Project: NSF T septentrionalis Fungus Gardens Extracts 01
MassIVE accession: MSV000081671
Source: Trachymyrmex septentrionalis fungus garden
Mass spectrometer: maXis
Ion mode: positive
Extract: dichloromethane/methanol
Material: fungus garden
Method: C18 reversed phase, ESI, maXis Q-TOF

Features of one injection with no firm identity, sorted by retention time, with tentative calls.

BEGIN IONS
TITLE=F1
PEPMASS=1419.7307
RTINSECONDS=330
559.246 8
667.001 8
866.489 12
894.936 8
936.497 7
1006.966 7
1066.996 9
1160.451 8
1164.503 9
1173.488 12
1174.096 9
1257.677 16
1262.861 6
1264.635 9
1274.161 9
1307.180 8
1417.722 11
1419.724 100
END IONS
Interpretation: Neutral losses: C6H10O5 to 1257.677. Formula: undetermined. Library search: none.

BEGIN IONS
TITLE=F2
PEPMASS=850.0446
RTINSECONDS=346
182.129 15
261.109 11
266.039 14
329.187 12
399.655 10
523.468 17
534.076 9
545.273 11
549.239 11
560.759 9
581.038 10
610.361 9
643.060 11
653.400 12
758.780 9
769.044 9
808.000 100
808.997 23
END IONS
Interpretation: Tentative composition C36H25KN7O10S3+.

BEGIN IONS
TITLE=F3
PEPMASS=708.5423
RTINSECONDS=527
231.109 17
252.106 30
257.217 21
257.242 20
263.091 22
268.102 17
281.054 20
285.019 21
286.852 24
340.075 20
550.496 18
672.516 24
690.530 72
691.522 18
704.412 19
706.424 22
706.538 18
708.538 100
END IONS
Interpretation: Tentative composition C41H74NO8+. This scan alone may not settle the call.

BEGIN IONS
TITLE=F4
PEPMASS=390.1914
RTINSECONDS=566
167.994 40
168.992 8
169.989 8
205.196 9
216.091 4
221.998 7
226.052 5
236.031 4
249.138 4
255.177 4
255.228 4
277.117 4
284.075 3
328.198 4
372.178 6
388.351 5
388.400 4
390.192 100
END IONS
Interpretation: Tentative composition C22H32NOS2+.

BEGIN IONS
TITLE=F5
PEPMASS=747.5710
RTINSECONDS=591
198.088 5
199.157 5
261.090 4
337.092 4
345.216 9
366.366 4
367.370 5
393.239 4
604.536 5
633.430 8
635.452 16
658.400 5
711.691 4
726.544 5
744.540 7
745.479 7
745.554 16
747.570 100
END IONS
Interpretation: Candidate ion formulas, none certain: C40H79N2O10+ (score 0.08, explains 51%). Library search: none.
